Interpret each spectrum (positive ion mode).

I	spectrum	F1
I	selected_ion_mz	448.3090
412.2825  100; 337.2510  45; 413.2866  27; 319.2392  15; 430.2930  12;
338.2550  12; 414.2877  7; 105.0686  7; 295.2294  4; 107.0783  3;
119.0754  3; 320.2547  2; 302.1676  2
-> Tentative composition C26H42NO5+. Another ion of the same compound would help confirm this. Elutes at 861 s.

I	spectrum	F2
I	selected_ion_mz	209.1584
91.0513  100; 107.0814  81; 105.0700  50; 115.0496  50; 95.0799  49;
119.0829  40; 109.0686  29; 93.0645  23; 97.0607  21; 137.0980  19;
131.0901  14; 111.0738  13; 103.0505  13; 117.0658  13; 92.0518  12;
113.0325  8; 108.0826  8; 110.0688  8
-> Unassigned. Elutes at 863 s.

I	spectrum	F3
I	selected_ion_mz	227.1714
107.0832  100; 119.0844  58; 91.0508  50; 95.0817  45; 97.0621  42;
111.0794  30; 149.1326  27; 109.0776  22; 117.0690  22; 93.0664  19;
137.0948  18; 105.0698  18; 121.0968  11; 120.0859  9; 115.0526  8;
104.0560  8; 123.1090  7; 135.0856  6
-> By mass alone: 121.0968 C4H13N2O2+. Elutes at 863 s.

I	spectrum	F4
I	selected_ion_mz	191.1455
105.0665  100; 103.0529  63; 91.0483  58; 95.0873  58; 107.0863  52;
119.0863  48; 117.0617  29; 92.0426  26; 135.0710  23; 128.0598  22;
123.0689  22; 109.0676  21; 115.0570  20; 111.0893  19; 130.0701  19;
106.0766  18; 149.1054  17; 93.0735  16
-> Tentative composition C13H19O+. The call may need more than this one scan. Some main peaks are unassigned, so the spectrum may be mixed. Elutes at 864 s.

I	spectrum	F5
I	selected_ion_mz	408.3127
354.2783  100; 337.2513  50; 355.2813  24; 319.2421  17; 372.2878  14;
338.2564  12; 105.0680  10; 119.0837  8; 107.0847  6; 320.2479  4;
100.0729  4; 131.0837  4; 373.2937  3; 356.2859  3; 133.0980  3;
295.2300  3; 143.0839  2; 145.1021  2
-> Tentative composition C24H42NO4+. Another ion of the same compound would help confirm this. Confidence 0.77. Elutes at 866 s.

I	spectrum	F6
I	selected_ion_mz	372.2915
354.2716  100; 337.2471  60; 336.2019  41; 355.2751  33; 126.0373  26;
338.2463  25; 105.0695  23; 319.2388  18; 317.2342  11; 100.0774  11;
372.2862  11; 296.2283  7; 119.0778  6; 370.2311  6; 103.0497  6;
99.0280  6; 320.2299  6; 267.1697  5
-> Tentative composition C24H38NO2+. Another ion of the same compound would help confirm this. Some main peaks are unassigned, so the spectrum may be mixed. Elutes at 867 s.

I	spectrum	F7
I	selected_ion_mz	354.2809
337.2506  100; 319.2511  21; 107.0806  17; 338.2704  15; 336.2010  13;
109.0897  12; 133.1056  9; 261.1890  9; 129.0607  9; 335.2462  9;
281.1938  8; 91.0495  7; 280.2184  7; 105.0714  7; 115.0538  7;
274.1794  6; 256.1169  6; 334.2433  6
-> Tentative composition C24H36NO+. Elutes at 868 s.

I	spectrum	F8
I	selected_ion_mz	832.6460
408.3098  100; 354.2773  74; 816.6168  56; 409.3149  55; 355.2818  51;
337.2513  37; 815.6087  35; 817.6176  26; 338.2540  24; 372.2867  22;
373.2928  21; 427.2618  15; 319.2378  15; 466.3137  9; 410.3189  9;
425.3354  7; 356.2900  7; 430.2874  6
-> Tentative composition C48H86N3O8+. Another ion of the same compound would help confirm this. Confidence 0.86. Elutes at 869 s.

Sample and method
Source: Streptomyces
Mass spectrometer: GCT
Material: bacterial culture isolated from marine sponge
Setting: marine sponge-associated
Project: Streptomyces from around Sabang island
Tags: Marine Bacteria, Streptomyces
